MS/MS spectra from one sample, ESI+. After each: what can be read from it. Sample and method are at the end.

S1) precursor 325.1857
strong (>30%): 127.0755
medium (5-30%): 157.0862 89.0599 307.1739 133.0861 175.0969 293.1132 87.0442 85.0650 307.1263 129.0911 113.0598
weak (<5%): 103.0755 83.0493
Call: Low-mass fragments fit 133.0861 C6H13O3+, 129.0911 C7H13O2+, 113.0598 C6H9O2+, 89.0599 C4H9O2+, 87.0442 C4H7O2+, 85.0650 C5H9O+. No formula scored well. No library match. RT = 4.0 min

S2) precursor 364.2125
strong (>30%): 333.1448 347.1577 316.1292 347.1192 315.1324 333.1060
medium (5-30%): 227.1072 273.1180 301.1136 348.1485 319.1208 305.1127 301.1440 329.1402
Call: No formula scored well. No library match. RT = 4.3 min

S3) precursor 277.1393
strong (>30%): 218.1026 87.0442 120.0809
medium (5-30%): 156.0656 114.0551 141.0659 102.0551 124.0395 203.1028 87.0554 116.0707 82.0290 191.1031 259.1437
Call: Low-mass fragments fit 141.0659 C6H9N2O2+, 116.0707 C5H10NO2+, 114.0551 C5H8NO2+, 102.0551 C4H8NO2+, 87.0554 C3H7N2O+, 87.0442 C4H7O2+, 82.0290 C4H4NO+. No formula scored well. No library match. RT = 4.1 min

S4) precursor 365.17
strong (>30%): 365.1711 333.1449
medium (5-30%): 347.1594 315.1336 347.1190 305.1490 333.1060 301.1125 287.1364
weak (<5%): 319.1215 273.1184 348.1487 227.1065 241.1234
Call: No formula scored well. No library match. RT = 4.1 min

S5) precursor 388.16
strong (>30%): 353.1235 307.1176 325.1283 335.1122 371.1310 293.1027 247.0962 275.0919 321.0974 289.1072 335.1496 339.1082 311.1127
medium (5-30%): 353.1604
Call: No formula scored well. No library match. RT = 4.2 min

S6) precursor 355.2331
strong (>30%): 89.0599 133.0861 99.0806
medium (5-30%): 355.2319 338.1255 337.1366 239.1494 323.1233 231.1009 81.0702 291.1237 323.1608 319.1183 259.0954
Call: Low-mass fragments fit 133.0861 C6H13O3+, 99.0806 C6H11O+, 89.0599 C4H9O2+, 81.0702 C6H9+. No formula scored well. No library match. RT = 4.2 min

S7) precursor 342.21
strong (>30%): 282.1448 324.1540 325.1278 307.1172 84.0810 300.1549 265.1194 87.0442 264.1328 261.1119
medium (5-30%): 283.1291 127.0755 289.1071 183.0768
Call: Low-mass fragments fit 127.0755 C7H11O2+, 87.0442 C4H7O2+, 84.0810 C5H10N+. No formula scored well. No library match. RT = 4.0 min

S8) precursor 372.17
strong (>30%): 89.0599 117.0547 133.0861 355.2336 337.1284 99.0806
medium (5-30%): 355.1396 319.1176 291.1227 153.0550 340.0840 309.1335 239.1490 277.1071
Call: Low-mass fragments fit 153.0550 C8H9O3+, 133.0861 C6H13O3+, 117.0547 C5H9O3+, 99.0806 C6H11O+, 89.0599 C4H9O2+. No formula scored well. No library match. RT = 4.1 min

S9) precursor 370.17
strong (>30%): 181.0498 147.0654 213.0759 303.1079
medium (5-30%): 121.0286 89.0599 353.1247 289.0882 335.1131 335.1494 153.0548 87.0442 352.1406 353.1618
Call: Low-mass fragments fit 153.0548 C8H9O3+, 89.0599 C4H9O2+, 87.0442 C4H7O2+. No formula scored well. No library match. RT = 4.1 min

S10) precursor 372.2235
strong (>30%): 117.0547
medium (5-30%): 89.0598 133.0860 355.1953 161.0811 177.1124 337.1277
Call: Low-mass fragments fit 133.0860 C6H13O3+, 117.0547 C5H9O3+, 89.0598 C4H9O2+. No formula scored well. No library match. RT = 4.1 min

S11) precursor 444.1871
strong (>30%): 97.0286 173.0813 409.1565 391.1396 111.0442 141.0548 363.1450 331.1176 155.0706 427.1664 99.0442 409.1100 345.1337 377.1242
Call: Low-mass fragments fit 155.0706 C8H11O3+, 141.0548 C7H9O3+, 111.0442 C6H7O2+, 99.0442 C5H7O2+, 97.0286 C5H5O2+. No formula scored well. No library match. RT = 4.2 min

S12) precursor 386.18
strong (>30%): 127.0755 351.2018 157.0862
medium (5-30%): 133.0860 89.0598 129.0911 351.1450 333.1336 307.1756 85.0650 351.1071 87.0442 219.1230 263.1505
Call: Low-mass fragments fit 157.0862 C8H13O3+, 133.0860 C6H13O3+, 129.0911 C7H13O2+, 127.0755 C7H11O2+, 89.0598 C4H9O2+, 87.0442 C4H7O2+, 85.0650 C5H9O+. No formula scored well. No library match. RT = 4.2 min

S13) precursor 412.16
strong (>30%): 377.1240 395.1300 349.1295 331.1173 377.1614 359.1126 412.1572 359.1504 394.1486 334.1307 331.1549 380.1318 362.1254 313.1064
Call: No formula scored well. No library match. RT = 4.2 min

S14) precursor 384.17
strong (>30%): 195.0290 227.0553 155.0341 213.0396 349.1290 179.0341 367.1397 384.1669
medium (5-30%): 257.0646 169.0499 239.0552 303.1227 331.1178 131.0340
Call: Reads as metal adduct ion. RT = 4.1 min

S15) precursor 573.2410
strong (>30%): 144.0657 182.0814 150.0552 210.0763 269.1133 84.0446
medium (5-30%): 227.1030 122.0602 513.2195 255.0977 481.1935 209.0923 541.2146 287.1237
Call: Low-mass fragments fit 144.0657 C6H10NO3+, 122.0602 C7H8NO+, 84.0446 C4H6NO+. No formula scored well. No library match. RT = 4.0 min

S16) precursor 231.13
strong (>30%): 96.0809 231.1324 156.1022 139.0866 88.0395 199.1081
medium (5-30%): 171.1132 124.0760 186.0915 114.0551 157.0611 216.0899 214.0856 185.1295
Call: Low-mass fragments fit 156.1022 C8H14NO2+. No formula scored well. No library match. RT = 4.2 min

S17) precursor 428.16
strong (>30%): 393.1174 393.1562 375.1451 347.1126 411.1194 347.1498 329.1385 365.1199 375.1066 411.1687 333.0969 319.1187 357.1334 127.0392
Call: Reads as metal adduct ion. This scan alone may not settle the call. RT = 4.1 min

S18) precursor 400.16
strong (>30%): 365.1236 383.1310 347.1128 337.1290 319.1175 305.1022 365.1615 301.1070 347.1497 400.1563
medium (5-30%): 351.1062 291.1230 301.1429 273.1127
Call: No formula scored well. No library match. RT = 4.1 min

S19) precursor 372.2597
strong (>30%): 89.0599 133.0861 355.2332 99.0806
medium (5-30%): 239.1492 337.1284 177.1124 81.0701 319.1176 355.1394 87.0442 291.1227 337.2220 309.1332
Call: Low-mass fragments fit 133.0861 C6H13O3+, 99.0806 C6H11O+, 89.0599 C4H9O2+, 87.0442 C4H7O2+, 81.0701 C6H9+. No formula scored well. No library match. RT = 4.1 min

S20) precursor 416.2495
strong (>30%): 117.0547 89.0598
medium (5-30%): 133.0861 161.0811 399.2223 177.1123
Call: Low-mass fragments fit 133.0861 C6H13O3+, 117.0547 C5H9O3+, 89.0598 C4H9O2+. No formula scored well. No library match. RT = 4.3 min

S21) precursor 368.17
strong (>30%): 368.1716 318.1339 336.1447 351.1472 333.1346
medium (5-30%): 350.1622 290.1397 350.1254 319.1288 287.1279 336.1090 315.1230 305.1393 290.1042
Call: No formula scored well. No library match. RT = 4.1 min

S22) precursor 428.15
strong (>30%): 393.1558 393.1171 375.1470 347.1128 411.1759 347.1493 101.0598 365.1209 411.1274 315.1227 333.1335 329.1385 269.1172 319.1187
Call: Reads as metal adduct ion. RT = 4.2 min

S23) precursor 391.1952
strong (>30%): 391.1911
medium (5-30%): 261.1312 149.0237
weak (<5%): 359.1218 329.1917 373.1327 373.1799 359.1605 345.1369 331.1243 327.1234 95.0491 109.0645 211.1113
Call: No formula scored well. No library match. RT = 4.3 min

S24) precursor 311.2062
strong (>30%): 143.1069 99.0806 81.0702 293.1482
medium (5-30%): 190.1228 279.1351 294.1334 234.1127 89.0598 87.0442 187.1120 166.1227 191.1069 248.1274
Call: Low-mass fragments fit 143.1069 C8H15O2+, 99.0806 C6H11O+, 89.0598 C4H9O2+, 87.0442 C4H7O2+, 81.0702 C6H9+. No formula scored well. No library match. RT = 4.2 min

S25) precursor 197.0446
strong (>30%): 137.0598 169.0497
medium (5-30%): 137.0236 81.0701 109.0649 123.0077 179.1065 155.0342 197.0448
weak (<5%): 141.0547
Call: Low-mass fragments fit 109.0649 C7H9O+. No formula scored well. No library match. RT = 4.3 min

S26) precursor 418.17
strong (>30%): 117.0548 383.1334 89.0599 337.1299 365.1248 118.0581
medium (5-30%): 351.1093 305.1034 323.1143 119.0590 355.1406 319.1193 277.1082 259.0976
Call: Low-mass fragments fit 117.0548 C5H9O3+, 89.0599 C4H9O2+. No formula scored well. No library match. RT = 4.3 min

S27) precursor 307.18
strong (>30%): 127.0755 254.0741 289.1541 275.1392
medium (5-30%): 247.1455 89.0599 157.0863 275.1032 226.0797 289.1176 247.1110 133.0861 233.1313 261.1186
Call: Low-mass fragments fit 157.0863 C8H13O3+, 133.0861 C6H13O3+, 127.0755 C7H11O2+, 89.0599 C4H9O2+. No formula scored well. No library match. RT = 4.0 min

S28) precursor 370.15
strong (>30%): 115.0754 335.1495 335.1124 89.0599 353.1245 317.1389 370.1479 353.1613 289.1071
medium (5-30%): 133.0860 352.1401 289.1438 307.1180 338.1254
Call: Low-mass fragments fit 133.0860 C6H13O3+, 115.0754 C6H11O2+, 89.0599 C4H9O2+. No formula scored well. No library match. RT = 4.3 min

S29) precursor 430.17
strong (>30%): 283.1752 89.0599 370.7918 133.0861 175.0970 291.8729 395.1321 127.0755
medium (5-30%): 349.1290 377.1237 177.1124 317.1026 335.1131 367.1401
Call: Low-mass fragments fit 133.0861 C6H13O3+, 127.0755 C7H11O2+, 89.0599 C4H9O2+. No formula scored well. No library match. RT = 4.2 min

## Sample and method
Source given for the study: environmental samples
Acquired on: Q Exactive
Extract: solid-phase extraction (PPL)
Material: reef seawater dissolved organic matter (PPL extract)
Setting: coral reef, Moorea
Data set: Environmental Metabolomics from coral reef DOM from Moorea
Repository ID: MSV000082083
